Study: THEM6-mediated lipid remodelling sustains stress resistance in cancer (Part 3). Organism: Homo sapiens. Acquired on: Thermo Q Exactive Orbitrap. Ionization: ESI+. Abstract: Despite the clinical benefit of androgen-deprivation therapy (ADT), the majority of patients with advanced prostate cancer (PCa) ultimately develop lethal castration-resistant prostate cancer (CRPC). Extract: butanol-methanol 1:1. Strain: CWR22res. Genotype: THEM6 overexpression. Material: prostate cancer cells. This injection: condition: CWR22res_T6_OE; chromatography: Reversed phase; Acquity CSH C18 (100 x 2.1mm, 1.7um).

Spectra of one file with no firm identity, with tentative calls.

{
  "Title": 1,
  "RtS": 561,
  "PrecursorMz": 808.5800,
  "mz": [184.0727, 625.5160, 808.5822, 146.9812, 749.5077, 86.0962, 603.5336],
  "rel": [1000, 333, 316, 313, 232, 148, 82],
  "ion": ["", "", "C44H84NNaO8P+ precursor", "C2H5NaO4P+", "C41H75NaO8P+ (C3H9N lost)", "C5H12N+", "C39H71O4+"]
}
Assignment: Tentative composition C44H84NNaO8P+. Likely class: Glycerophospholipids. A better scan would help confirm this. Confidence 0.68.

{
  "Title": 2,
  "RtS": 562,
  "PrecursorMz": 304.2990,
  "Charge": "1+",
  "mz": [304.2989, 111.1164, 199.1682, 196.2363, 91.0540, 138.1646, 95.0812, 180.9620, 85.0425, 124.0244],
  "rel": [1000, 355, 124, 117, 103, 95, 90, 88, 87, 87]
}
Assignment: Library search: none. No confident formula.

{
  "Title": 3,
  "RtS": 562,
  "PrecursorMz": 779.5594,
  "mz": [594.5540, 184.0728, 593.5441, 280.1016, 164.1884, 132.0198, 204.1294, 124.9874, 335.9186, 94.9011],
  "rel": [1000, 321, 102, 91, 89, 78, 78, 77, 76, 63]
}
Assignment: A weak lead: PS 35:0, C41H80NO10P, [M+H]+. What was isolated is the M+1 isotope of that ion. Confidence 0.69.

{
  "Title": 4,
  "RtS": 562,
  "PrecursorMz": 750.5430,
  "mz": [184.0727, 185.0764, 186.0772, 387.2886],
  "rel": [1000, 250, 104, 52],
  "ion": ["C5H15NO4P+", "", "", "C25H39O3+"]
}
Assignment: Tentative composition C43H77NO7P+. Likely class: Glycerophospholipids. Confidence 0.82.

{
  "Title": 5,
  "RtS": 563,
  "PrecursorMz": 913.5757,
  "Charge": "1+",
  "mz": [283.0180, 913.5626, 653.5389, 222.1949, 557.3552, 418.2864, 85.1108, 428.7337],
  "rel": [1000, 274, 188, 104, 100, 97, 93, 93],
  "ion": ["C6H13NaO9P+", "", "", "", "C28H55NaO7P+", "", "", ""]
}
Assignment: Ion C47H87NaO13P+, likely [M+Na]+ of C47H87O13P; structure open. Confidence 0.80.

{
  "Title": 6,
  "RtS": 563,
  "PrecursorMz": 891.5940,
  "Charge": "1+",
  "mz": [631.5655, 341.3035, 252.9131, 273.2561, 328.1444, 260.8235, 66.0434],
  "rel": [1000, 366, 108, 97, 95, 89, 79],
  "ion": ["C41H75O4+", "C21H41O3+", "", "C20H33+", "", "", ""]
}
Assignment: Probably PI 38:2, C47H87O13P, as [M+H]+. Confidence 0.70.

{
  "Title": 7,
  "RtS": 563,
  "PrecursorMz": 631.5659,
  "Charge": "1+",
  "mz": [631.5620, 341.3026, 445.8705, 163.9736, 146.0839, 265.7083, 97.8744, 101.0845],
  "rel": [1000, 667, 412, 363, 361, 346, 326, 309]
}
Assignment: Tentative composition C41H75O4+.

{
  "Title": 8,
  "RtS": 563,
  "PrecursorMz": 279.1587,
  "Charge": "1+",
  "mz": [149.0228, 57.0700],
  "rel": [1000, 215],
  "ion": ["C8H5O3+ (C8H18O lost)", "C4H9+"]
}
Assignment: [M+H]+ of C16H22O4; a weak lead is Dibutyl phthalate, CCCCOC(=O)c1ccccc1C(=O)OCCCC or something close to it. Likely class: Benzene and substituted derivatives. Confidence 0.55.
Possible structures for C16H22O4 [M+H]+ (probability): Dibutyl phthalate, CCCCOC(=O)c1ccccc1C(=O)OCCCC, p=0.55; Diisobutyl phthalate, CC(C)COC(=O)c1ccccc1C(=O)OCC(C)C, p=0.11; something else, p=0.34

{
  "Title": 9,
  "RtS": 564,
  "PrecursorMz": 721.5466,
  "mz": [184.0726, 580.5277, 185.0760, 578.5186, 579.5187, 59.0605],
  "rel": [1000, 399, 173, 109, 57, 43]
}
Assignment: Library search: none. Candidate ion formulas, none certain: C38H78N2O8P+ (76% of fragment height). Mass differences fit C2H8NO4P to 580.5277.

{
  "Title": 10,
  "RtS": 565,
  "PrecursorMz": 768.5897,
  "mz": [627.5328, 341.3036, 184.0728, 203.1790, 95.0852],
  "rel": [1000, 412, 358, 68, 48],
  "ion": ["C41H71O4+ (C3H12NO3P lost)", "C21H41O3+", "C5H15NO4P+", "C15H23+", "C7H11+"]
}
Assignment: A weak lead: PC 36:2, C44H84NO8P, [M+H-H2O]+. Another ion of the same compound would help confirm this. Confidence 0.52.

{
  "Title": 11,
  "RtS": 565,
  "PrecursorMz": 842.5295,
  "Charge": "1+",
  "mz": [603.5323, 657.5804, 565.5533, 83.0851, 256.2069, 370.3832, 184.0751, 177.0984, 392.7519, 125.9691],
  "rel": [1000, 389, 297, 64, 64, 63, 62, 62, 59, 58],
  "ion": ["C39H71O4+", "", "C37H73O3+", "C6H11+", "", "", "C12H10NO+", "", "", ""]
}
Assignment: A weak lead: PS 37:1, C43H82NO10P, [M+K]+. Another ion of the same compound would help confirm this. Confidence 0.68.

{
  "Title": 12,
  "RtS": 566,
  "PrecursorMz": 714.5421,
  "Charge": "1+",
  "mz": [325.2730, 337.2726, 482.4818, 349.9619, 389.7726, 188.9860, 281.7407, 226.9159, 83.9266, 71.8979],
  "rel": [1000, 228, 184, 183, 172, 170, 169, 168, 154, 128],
  "ion": ["C20H37O3+", "C21H37O3+", "", "", "", "", "", "", "", ""]
}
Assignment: Tentative composition C40H77NO7P+. Likely class: Glycerophospholipids. Confidence 0.72.

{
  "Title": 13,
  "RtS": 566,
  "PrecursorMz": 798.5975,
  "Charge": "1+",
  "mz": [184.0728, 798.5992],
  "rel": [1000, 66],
  "ion": ["C5H15NO4P+", "C45H85NO8P+ precursor"]
}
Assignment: Tentative composition C45H85NO8P+. Confidence 0.89.

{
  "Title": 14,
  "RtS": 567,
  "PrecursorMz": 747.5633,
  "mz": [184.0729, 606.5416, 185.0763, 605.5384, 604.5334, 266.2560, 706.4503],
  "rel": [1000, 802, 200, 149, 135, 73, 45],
  "ion": ["C5H15NO4P+", "C38H72NO4+ (C2H8NO4P lost)", "", "", "", "", ""]
}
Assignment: Tentative composition C40H80N2O8P+. Another ion of the same compound would help confirm this. Confidence 0.87.

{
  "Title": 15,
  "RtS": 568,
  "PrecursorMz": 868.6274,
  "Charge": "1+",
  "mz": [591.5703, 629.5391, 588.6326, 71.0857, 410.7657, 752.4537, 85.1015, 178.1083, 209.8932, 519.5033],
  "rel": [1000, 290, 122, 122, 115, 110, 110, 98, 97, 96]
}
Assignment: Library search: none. No confident formula.

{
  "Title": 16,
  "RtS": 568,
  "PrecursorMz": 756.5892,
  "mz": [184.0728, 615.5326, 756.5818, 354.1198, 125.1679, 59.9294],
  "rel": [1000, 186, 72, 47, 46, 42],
  "ion": ["C5H15NO4P+", "C40H71O4+ (C3H12NO3P lost)", "C43H83NO7P+ precursor", "", "", ""]
}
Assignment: Tentative composition C43H83NO7P+. Likely class: Glycerophospholipids. Confidence 0.81.

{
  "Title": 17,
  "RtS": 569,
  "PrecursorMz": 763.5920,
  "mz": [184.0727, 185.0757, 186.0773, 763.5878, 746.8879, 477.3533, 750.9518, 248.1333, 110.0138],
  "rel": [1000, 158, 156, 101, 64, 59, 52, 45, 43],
  "ion": ["C5H15NO4P+", "", "", "C41H84N2O8P+ precursor", "", "", "", "", ""]
}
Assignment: Tentative composition C41H84N2O8P+. Confidence 0.68.

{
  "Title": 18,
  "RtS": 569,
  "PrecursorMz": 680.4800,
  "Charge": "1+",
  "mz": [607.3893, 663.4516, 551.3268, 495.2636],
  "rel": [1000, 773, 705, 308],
  "ion": ["C38H56O4P+ (C4H11N lost)", "C42H64O4P+ (NH3 lost)", "C34H48O4P+ (C8H19N lost)", "C30H40O4P+ (C12H27N lost)"]
}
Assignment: [M+NH4]+ of C42H63O4P, probably Tris(2,4-di-tert-butylphenyl)phosphate, CC(C)(C)c1ccc(OP(=O)(Oc2ccc(C(C)(C)C)cc2C(C)(C)C)Oc2ccc(C(C)(C)C)cc2C(C)(C)C)c(C(C)(C)C)c1. Confidence 0.72.
Possible structures for C42H63O4P [M+NH4]+ (probability): Tris(2,4-di-tert-butylphenyl)phosphate, CC(C)(C)c1ccc(OP(=O)(Oc2ccc(C(C)(C)C)cc2C(C)(C)C)Oc2ccc(C(C)(C)C)cc2C(C)(C)C)c(C(C)(C)C)c1, p=0.72; tris(3,5-ditert-butylphenyl) phosphate, CC(C)(C)c1cc(OP(=O)(Oc2cc(C(C)(C)C)cc(C(C)(C)C)c2)Oc2cc(C(C)(C)C)cc(C(C)(C)C)c2)cc(C(C)(C)C)c1, p=0.04; something else, p=0.24

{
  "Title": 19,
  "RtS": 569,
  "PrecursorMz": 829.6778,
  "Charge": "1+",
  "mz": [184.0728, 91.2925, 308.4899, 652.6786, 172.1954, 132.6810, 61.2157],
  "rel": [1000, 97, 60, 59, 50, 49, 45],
  "ion": ["C5H15NO4P+", "", "", "", "", "", ""]
}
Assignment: Probably SM 42:2;O3, C47H93N2O7P, as [M+H]+. Confidence 0.81.

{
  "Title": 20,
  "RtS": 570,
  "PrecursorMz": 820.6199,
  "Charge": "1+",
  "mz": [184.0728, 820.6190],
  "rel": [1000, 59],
  "ion": ["C5H15NO4P+", "C48H87NO7P+ precursor"]
}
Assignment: Ion C48H87NO7P+, likely [M+H]+ of C48H86NO7P; structure open. Likely class: Glycerophospholipids. Confidence 0.88.

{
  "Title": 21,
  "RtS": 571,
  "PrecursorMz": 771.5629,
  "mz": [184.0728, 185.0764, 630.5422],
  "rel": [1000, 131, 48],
  "ion": ["C5H15NO4P+", "", "C40H72NO4+ (C2H8NO4P lost)"]
}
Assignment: Probably PC 34:4, C42H76NO8P, as [M+NH4]+. Confidence 0.79.

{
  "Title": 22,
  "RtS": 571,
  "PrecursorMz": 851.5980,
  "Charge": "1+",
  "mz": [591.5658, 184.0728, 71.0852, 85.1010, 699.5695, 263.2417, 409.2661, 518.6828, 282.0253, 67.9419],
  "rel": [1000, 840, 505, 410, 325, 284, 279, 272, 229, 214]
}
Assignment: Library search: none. No confident formula.

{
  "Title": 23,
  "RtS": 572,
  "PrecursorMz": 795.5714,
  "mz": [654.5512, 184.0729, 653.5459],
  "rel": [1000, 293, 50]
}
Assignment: Ion formula C45H81NO8P+; adduct and structure open. What was isolated is the M+1 isotope of that ion.

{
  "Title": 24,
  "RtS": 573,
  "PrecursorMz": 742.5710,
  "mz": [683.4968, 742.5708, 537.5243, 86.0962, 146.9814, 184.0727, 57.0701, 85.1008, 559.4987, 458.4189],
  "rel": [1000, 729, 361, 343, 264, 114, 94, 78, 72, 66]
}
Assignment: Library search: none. Candidate ion formulas, none certain: C40H82NNaO7P+ (87% of fragment height). Top candidate: [M+Na]+ of C40H82NO7P. Assuming C40H82NNaO7P+: fragment formulas: 683.4968 C37H73NaO7P+, 458.4189 C27H56NO4+, 146.9814 C2H5NaO4P+, 86.0962 C5H12N+, 85.1008 C6H13+, 57.0701 C4H9+. Mass differences fit C3H9N to 683.4968.

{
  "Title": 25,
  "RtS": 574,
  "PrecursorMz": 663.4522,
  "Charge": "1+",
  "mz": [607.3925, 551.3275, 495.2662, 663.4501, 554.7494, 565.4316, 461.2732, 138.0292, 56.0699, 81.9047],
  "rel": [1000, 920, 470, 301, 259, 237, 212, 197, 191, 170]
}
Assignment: Tentative composition C42H64O4P+. Another ion of the same compound would help confirm this.

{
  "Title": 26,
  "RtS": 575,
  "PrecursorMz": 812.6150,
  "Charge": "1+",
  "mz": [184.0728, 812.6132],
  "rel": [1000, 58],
  "ion": ["C5H15NO4P+", "C46H87NO8P+ precursor"]
}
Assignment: Ion C46H87NO8P+, likely [M+H]+ of C46H86NO8P; structure open. Likely class: Glycerophospholipids. Confidence 0.89.

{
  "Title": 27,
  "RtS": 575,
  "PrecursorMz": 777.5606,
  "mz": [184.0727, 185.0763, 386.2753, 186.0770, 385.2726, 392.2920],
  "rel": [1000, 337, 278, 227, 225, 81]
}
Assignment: Tentative composition C45H79NO7P+. Likely class: Glycerophospholipids. What was isolated is the M+1 isotope of that ion. Confidence 0.90.

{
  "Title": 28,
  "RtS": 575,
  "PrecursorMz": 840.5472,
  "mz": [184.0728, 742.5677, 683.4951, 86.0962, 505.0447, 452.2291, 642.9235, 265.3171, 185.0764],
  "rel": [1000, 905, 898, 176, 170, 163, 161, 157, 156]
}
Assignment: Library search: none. No confident formula. Mass differences fit H3PO4 to 742.5677.

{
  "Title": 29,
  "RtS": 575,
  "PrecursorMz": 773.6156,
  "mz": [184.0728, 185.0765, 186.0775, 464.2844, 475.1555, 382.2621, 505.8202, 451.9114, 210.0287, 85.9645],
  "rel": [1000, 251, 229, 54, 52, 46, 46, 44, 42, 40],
  "ion": ["C5H15NO4P+", "", "", "", "", "", "", "", "", ""]
}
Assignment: A weak lead: SM 38:2;O3, C43H85N2O7P, [M+H]+. Confidence 0.51.

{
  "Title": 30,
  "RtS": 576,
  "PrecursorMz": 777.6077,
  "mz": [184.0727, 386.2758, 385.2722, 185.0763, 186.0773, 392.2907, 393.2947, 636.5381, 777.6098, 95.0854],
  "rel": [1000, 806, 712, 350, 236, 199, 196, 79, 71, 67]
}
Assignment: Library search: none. No confident formula.

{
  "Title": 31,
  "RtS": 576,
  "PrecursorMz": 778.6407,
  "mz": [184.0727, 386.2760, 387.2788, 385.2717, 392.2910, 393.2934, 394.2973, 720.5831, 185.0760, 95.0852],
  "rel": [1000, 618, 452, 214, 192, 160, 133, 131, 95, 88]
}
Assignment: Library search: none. No confident formula.

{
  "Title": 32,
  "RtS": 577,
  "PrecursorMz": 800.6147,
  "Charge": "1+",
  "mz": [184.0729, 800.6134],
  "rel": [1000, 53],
  "ion": ["C5H15NO4P+", "C45H87NO8P+ precursor"]
}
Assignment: Tentative composition C45H87NO8P+. Likely class: Glycerophospholipids. Confidence 0.87.

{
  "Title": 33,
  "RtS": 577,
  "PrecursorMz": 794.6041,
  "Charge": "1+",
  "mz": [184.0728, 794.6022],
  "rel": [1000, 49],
  "ion": ["C5H15NO4P+", "C46H85NO7P+ precursor"]
}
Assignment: Probably PC O-38:5, C46H84NO7P, as [M+H]+. Confidence 0.86.

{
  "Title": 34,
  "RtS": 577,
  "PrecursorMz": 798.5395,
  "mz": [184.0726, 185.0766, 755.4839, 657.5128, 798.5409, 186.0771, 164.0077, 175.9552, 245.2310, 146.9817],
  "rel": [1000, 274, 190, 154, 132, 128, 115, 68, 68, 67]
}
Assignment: Tentative composition C42H82KNO8P+. Another ion of the same compound would help confirm this. Confidence 0.78.
